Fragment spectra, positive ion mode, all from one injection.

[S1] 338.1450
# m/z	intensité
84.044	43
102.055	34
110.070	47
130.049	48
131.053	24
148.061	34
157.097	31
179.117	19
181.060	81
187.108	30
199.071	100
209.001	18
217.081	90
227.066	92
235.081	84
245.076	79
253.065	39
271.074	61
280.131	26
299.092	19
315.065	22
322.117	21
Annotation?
Low-mass fragments fit 102.055 C4H8NO2+. tR 118 s.

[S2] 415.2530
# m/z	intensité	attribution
85.085	11
86.098	10	C5H12N+
129.102	13	C6H13N2O+
140.083	12	C6H10N3O+
147.074	17
155.080	20	C7H11N2O2+
169.134	22	C9H17N2O+
183.149	100	C10H19N2O+
184.152	16
186.085	10
197.128	39	C10H17N2O2+
211.143	52	C11H19N2O2+
217.120	9
219.110	16	C7H15N4O4+
219.132	26	C9H19N2O4+
229.155	28	C11H21N2O3+
244.134	14
283.140	10	C12H19N4O4+
284.119	11
298.171	9
304.158	11	C17H22NO4+
316.187	32	C14H26N3O5+ (loss of C5H9NO)
Identity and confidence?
Ion C19H35N4O6+, likely [M+H]+ of C19H34N4O6; structure open. Likely class: Polypeptides. Confidence 0.87. tR 119 s.

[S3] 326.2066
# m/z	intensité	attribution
86.097	7	C5H12N+
96.066	7
98.061	17	C5H8NO+
110.070	9	C5H8N3+
113.070	8	C5H9N2O+
120.079	7	C8H10N+
126.059	7
129.102	8	C6H13N2O+
137.080	7	C5H13O4+
140.010	7
152.075	9
169.130	7
175.118	7
183.150	15	C10H19N2O+
197.129	14	C10H17N2O2+
198.134	7
211.145	7	C11H19N2O2+
213.123	26	C10H17N2O3+
229.155	100	C11H21N2O3+ (loss of C5H7NO)
231.163	7
255.118	11
326.209	17	C16H28N3O4+ precursor
Identity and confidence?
Ion formula probably C16H28N3O4+. Confidence 0.81. tR 121 s.
Chance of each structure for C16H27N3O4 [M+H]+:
  Ile-Pro-Pro, CCC(C)C(N)C(=O)N1CCCC1C(=O)N1CCCC1C(=O)O (0.14)
  Pro-Pro-Ile, CCC(C)C(NC(=O)C1CCCN1C(=O)C1CCCN1)C(=O)O (0.11)
  CC(C)C(NC(=O)C1CCN(C(=O)C2CCCN2)CC1)C(=O)O (0.05)
  Leu-Pro-Pro, CC(C)CC(N)C(=O)N1CCCC1C(=O)N1CCCC1C(=O)O (0.03)
  none of these (0.67)

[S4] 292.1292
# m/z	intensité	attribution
84.045	7	C4H6NO+
85.038	8	C3H5N2O+
110.071	10	C5H8N3+
115.052	6	C4H7N2O2+
118.064	19	C8H8N+
120.080	18	C8H10N+
130.064	10	C9H8N+
132.081	14	C9H10N+
136.078	7
142.068	5
144.081	29	C10H10N+
146.059	73	C9H8NO+
147.062	13
156.083	6
158.083	9	C7H12NO3+
159.092	22	C10H11N2+
170.060	14	C11H8NO+
188.071	100	C11H10NO2+
189.073	24
205.095	10	C11H13N2O2+ (loss of C3H5NO2)
239.153	6
246.122	6	C13H16N3O2+ (loss of CH2O2)
Which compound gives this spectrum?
Tentatively NC(CO)C(=O)NC(Cc1c[nH]c2ccccc12)C(=O)O or a related isomer (C14H17N3O4, [M+H]+). Confidence 0.65. tR 122 s.
Chance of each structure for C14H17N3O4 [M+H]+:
  NC(CO)C(=O)NC(Cc1c[nH]c2ccccc12)C(=O)O (0.65)
  none of these (0.35)

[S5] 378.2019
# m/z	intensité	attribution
116.071	27	C5H10NO2+
119.049	5	C8H7O+
125.069	8	C6H9N2O+
129.102	6	C6H13N2O+
136.075	100	C8H10NO+
137.079	9
153.101	9	C8H13N2O+
155.082	7	C7H11N2O2+
181.095	9
197.127	11	C10H17N2O2+
227.010	5
229.154	7	C11H21N2O3+
230.156	6	C15H20NO+
233.129	5	C13H17N2O2+
235.141	17
253.061	8
253.085	5	C16H13O3+
271.074	9
279.133	9	C14H19N2O4+ (loss of C5H9NO)
297.054	9
312.190	13	C15H26N3O4+ (loss of C4H2O)
315.063	7
Identity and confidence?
Ion C19H28N3O5+, likely [M+H]+ of C19H27N3O5; structure open. A better scan would help confirm this. Confidence 0.74. tR 123 s.
Chance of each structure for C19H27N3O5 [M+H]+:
  Tyr-Val-Pro, CC(C)C(NC(=O)C(N)Cc1ccc(O)cc1)C(=O)N1CCCC1C(=O)O (0.15)
  Val-Tyr-Pro, CC(C)C(N)C(=O)NC(Cc1ccc(O)cc1)C(=O)N1CCCC1C(=O)O (0.13)
  none of these (0.72)

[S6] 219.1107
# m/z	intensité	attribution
97.991	6
105.073	6
105.950	5
107.050	13	C7H7O+
117.059	8
117.067	7	C4H9N2O2+
118.067	5
128.045	5
128.059	5
130.066	8	C9H8N+ (loss of C3H7NO2)
142.066	5	C10H8N+ (loss of C2H7NO2)
143.072	26
144.081	100	C10H10N+ (loss of C2H5NO2)
145.083	44
151.980	5
154.063	5
156.063	8
170.065	7
180.970	5
193.962	5
199.021	5
209.001	6
What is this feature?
Ion C12H15N2O2+, likely [M+H]+ of C12H14N2O2; structure open. A better scan would help confirm this. Confidence 0.78. tR 126 s.

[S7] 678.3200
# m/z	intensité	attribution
147.077	28	C5H11N2O3+
157.098	10	C7H13N2O2+
185.091	18
235.083	53
244.129	84
245.076	15
245.132	16
304.104	59
322.115	100
323.117	15
332.144	60
333.147	16
357.213	11
389.194	24
390.193	10
407.203	24
408.205	17
417.187	57
418.192	13
435.197	63
436.199	13
678.320	54	C29H44N9O10+ precursor
Identity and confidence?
Ion formula probably C29H44N9O10+. Confidence 0.51. tR 129 s.

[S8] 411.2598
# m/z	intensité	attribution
102.054	3
116.070	24	C5H10NO2+
120.079	4
129.103	2
144.078	2
171.149	13	C9H19N2O+
181.061	2
197.127	3
199.142	3
213.124	100	C10H17N2O3+
214.126	14
215.133	2
Annotation?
[M+H]+ of C20H34N4O5; probably CC(C)C(N)C(=O)NC(C(=O)N1CCCC1C(=O)N1CCCC1C(=O)O)C(C)C or a near isomer. Confidence 0.76. tR 134 s.
Chance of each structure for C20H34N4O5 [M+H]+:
  CC(C)C(N)C(=O)NC(C(=O)N1CCCC1C(=O)N1CCCC1C(=O)O)C(C)C (0.76)
  none of these (0.24)

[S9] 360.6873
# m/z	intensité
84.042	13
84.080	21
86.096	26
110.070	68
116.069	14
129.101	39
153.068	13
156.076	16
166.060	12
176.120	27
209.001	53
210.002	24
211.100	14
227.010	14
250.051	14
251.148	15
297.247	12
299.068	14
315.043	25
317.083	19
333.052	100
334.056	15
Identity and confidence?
Low-mass fragments fit 116.069 C5H10NO2+, 86.096 C5H12N+, 84.080 C5H10N+. Commonly read as 86.096 (leucine or isoleucine immonium), 84.080 (lysine or pipecolate immonium), though other structures fit. tR 135 s.

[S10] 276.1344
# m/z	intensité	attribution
93.041	10
110.070	58	C5H8N3+
118.066	28	C8H8N+
119.068	9
120.080	42	C8H10N+
121.084	9
129.102	8	C6H13N2O+
130.065	35	C9H8N+
131.065	9
132.079	17
142.065	10	C10H8N+
144.080	26	C10H10N+
146.060	95	C9H8NO+
159.091	15	C10H11N2+
170.060	13	C11H8NO+
185.082	9
185.104	10
186.089	19	C7H12N3O3+ (loss of C7H6)
188.070	100	C11H10NO2+ (loss of C3H8N2O)
189.076	18
227.113	19
231.113	14	C13H15N2O2+ (loss of CH3NO)
Identity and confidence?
Ion formula probably C14H18N3O3+. A better scan would help confirm this. Confidence 0.72. tR 136 s.
Chance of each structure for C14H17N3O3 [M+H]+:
  Alanyl-tryptophan, CC(N)C(=O)NC(Cc1c[nH]c2ccccc12)C(=O)O (0.24)
  none of these (0.76)

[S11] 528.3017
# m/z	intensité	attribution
120.079	9
147.074	12
171.113	21	C8H15N2O2+
181.097	10	C9H13N2O2+
183.149	100	C10H19N2O+
184.154	12
199.109	28	C9H15N2O3+
211.144	66	C11H19N2O2+
212.147	9
213.120	11	C5H17N4O5+
215.140	16	C10H19N2O3+
217.118	95	C9H17N2O4+
218.122	14
233.123	9	C8H17N4O4+
244.128	33	C10H18N3O4+
244.166	20	C11H22N3O3+
300.157	11	C13H22N3O5+
312.190	36
318.165	52
341.218	18
342.223	12	C13H32N3O7+
510.291	12	C24H40N5O7+ (loss of H2O)
Best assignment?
Ion C24H42N5O8+, likely [M+H]+ of C24H41N5O8; structure open. Confidence 0.90. tR 137 s.

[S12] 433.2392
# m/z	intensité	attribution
84.078	10
101.070	10	C4H9N2O+
130.064	12
138.053	17
156.080	8
173.127	30	C8H17N2O2+
174.133	8
180.049	9
197.125	12
199.071	10
201.124	15
229.152	8
235.106	20
239.135	22
261.126	17
303.153	8
336.154	9
336.189	39
337.192	24
351.019	10
353.030	8
433.240	100	C20H34N4NaO5+ precursor
Annotation?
Ion C20H34N4NaO5+, likely [M+Na]+ of C20H34N4O5; structure open. A better scan would help confirm this. Confidence 0.81. tR 137 s.
Chance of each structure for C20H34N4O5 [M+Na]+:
  CC(C)C(N)C(=O)NC(C(=O)N1CCCC1C(=O)N1CCCC1C(=O)O)C(C)C (0.34)
  none of these (0.66)

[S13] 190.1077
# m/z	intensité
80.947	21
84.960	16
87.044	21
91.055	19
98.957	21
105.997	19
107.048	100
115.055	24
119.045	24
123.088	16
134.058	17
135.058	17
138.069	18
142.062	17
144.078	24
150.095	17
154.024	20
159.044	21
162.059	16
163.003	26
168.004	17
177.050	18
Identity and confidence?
Ion formula probably C8H16NO4+. This spectrum alone may not be enough to confirm it. Some main peaks are unassigned, so the spectrum may be mixed. tR 140 s.

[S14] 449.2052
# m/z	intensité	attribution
86.099	20
104.052	49	C4H10NS+
116.070	86	C5H10NO2+
130.086	66	C6H12NO2+
136.075	33	C8H10NO+
155.082	25	C7H11N2O2+
157.095	21
159.109	20
175.109	85	C7H15N2O3+
185.093	100	C8H13N2O3+
186.093	20
188.070	25	C11H10NO2+
196.110	20
199.106	28
203.106	69	C13H15O2+
205.101	24
231.061	23
247.110	56	C10H19N2O3S+
276.134	23
278.036	24
278.080	22	C9H16N3O5S+
310.146	22
Annotation?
Ion C18H33N4O7S+, likely [M+H]+ of C18H32N4O7S; structure open. Confidence 0.74. tR 142 s.
Chance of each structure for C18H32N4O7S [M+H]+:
  CSCCC(NC(=O)C(NC(=O)C(N)C(C)O)C(C)O)C(=O)N1CCCC1C(=O)O (0.45)
  none of these (0.55)

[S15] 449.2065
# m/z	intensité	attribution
104.053	35	C4H10NS+
116.070	41	C5H10NO2+
130.085	42	C6H12NO2+
130.106	16
141.067	56	C6H9N2O2+
167.074	18	C6H15O3S+
173.128	19	C8H17N2O2+
174.967	15
175.108	17	C7H15N2O3+
182.081	17	C9H12NO3+
185.093	100	C8H13N2O3+
187.144	16	C9H19N2O2+
193.079	18	C10H13N2S+
196.105	17
197.124	20	C5H17N4O4+
203.101	39	C8H15N2O4+
205.093	18	C6H13N4O4+
212.110	18	C11H18NOS+
229.004	15	C6H5N4O4S+
247.112	44	C10H19N2O3S+
254.103	27
316.133	17
Annotation?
Tentatively CSCCC(NC(=O)C(NC(=O)C(N)C(C)O)C(C)O)C(=O)N1CCCC1C(=O)O or a related isomer (C18H32N4O7S, [M+H]+). A better scan would help confirm this. Confidence 0.53. tR 143 s.
Chance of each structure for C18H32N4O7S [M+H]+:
  CSCCC(NC(=O)C(NC(=O)C(N)C(C)O)C(C)O)C(=O)N1CCCC1C(=O)O (0.53)
  none of these (0.47)

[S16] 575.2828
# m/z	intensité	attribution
120.080	60	C8H10N+
129.099	11
195.114	14	C10H15N2O2+
199.108	33	C9H15N2O3+
201.137	14
216.097	15	C8H14N3O4+
217.081	29
217.133	98	C13H17N2O+
218.136	20
226.119	46	C10H16N3O3+
227.103	30
245.128	64	C14H17N2O2+
246.127	12	C18H16N+
323.173	21
329.188	16
331.161	91
332.161	26
428.213	100
429.218	15
470.241	14	C24H32N5O5+
573.287	12
575.281	42	C27H39N6O8+ precursor
What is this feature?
[M+H]+ of C27H38N6O8; probably NC(=O)CCC(NC(=O)C1CCCN1C(=O)C1CCCN1C(=O)C(N)Cc1ccccc1)C(=O)NC(CO)C(=O)O or a near isomer. Confidence 0.73. tR 147 s.
Chance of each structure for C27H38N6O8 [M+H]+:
  NC(=O)CCC(NC(=O)C1CCCN1C(=O)C1CCCN1C(=O)C(N)Cc1ccccc1)C(=O)NC(CO)C(=O)O (0.73)
  none of these (0.27)

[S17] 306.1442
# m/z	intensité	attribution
84.043	32	C4H6NO+
84.080	26	C5H10N+
86.095	24
101.074	28
116.071	20	C5H10NO2+
129.065	19	C5H9N2O2+
129.102	48	C6H13N2O+
130.098	17	C5H12N3O+
133.029	29	C8H5O2+
144.083	21	C10H10N+
145.086	17	C7H13O3+
146.061	88	C9H8NO+
159.092	53	C10H11N2+
181.098	20	C9H13N2O2+
188.071	100	C11H10NO2+
189.075	28
195.109	17
205.097	29	C11H13N2O2+
209.093	21	C10H13N2O3+ (loss of C5H7NO)
213.126	17
222.125	22	C11H16N3O2+ (loss of C4H4O2)
240.132	26	C11H18N3O3+ (loss of C4H2O)
What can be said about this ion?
Ion formula probably C15H20N3O4+. Confidence 0.57. tR 147 s.
Chance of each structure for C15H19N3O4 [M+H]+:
  Thr-Trp, CC(O)C(N)C(=O)NC(Cc1c[nH]c2ccccc12)C(=O)O (0.13)
  NCC(O)CC(=O)NC(Cc1c[nH]c2ccccc12)C(=O)O (in silico) (0.03)
  none of these (0.84)

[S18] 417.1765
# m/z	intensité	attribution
86.095	20	C5H12N+
110.072	18	C5H8N3+
120.079	17	C8H10N+
125.070	29	C6H9N2O+
130.082	15
132.082	21	C9H10N+
141.068	26	C6H9N2O2+
144.081	27	C10H10N+
159.091	81	C10H11N2+
173.088	16
181.095	16	C9H13N2O2+
183.150	22	C10H19N2O+
185.091	16	C8H13N2O3+
197.130	23	C10H17N2O2+
209.102	17
211.147	32	C16H19+
215.140	16	C10H19N2O3+
229.153	100
256.143	31	C15H18N3O+
303.097	52	C15H15N2O5+
320.122	21	C15H18N3O5+ (loss of C5H7NO)
388.138	17
Identity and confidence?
The ion is C20H25N4O6+. A better scan would help confirm this. Confidence 0.95. tR 154 s.

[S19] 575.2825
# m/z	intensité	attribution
120.080	30	C8H10N+
126.054	10	C6H8NO2+
187.106	11
195.113	8	C10H15N2O2+
198.124	8	C9H16N3O2+
216.099	14	C8H14N3O4+
217.082	16
217.132	70	C13H17N2O+
218.135	11
226.118	34	C10H16N3O3+
227.103	11
234.108	15	C8H16N3O5+
245.128	47	C14H17N2O2+
246.131	9
314.134	7
323.170	8
331.161	57
332.164	9
342.179	8
428.213	100
429.214	20
575.281	31	C27H39N6O8+ precursor
Annotation?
[M+H]+ of C27H38N6O8; probably NC(=O)CCC(NC(=O)C1CCCN1C(=O)C1CCCN1C(=O)C(N)Cc1ccccc1)C(=O)NC(CO)C(=O)O or a near isomer. Confidence 0.76. tR 157 s.
Chance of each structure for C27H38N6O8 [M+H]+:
  NC(=O)CCC(NC(=O)C1CCCN1C(=O)C1CCCN1C(=O)C(N)Cc1ccccc1)C(=O)NC(CO)C(=O)O (0.76)
  none of these (0.24)

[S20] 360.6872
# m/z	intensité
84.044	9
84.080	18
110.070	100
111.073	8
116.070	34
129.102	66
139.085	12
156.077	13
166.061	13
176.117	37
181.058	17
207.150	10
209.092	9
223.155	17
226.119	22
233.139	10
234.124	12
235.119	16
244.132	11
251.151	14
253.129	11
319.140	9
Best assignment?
Low-mass fragments fit 116.070 C5H10NO2+, 84.080 C5H10N+. Commonly read as 84.080 (lysine or pipecolate immonium), though other structures fit. tR 158 s.

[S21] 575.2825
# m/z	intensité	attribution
120.080	33	C8H10N+
126.055	7	C6H8NO2+
129.102	7	C6H13N2O+
195.111	8
198.123	14	C9H16N3O2+
216.098	14	C8H14N3O4+
217.082	14
217.134	75	C13H17N2O+
218.137	11
226.118	32	C10H16N3O3+
234.108	13	C8H16N3O5+
244.129	7	C10H18N3O4+
245.128	46	C14H17N2O2+
246.132	8
314.134	10
323.169	10
331.160	70
332.164	12
428.213	100
429.215	20
470.237	7	C24H32N5O5+
575.281	27	C27H39N6O8+ precursor
What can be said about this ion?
[M+H]+ of C27H38N6O8; probably NC(=O)CCC(NC(=O)C1CCCN1C(=O)C1CCCN1C(=O)C(N)Cc1ccccc1)C(=O)NC(CO)C(=O)O or a near isomer. Confidence 0.76. tR 158 s.
Chance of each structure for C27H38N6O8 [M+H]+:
  NC(=O)CCC(NC(=O)C1CCCN1C(=O)C1CCCN1C(=O)C(N)Cc1ccccc1)C(=O)NC(CO)C(=O)O (0.76)
  none of these (0.24)

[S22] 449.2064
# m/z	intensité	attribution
84.081	10	C5H10N+
104.052	45	C4H10NS+
106.048	8
116.070	61	C5H10NO2+
120.080	9	C8H10N+
129.101	10	C6H13N2O+
130.086	45	C6H12NO2+
136.077	15	C8H10NO+
141.066	20	C6H9N2O2+
157.099	28	C7H13N2O2+
167.079	10
173.095	10
175.108	71	C7H15N2O3+
185.092	100	C8H13N2O3+
186.095	11
199.107	13	C9H15N2O3+
203.102	62	C8H15N2O4+
204.107	12
205.103	17
233.097	9
247.110	40	C10H19N2O3S+
316.133	12
What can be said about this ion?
Tentatively CSCCC(NC(=O)C(NC(=O)C(N)C(C)O)C(C)O)C(=O)N1CCCC1C(=O)O or a related isomer (C18H32N4O7S, [M+H]+). Confidence 0.57. tR 160 s.
Chance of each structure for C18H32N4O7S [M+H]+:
  CSCCC(NC(=O)C(NC(=O)C(N)C(C)O)C(C)O)C(=O)N1CCCC1C(=O)O (0.57)
  none of these (0.43)

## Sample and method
Source given for the study: environmental samples
MS platform: maXis
Preparation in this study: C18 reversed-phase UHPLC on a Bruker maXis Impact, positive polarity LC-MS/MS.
Setting: cave
Material: bacterial isolate
Project: Cave Bacteria Metabolic Profiling
Accession: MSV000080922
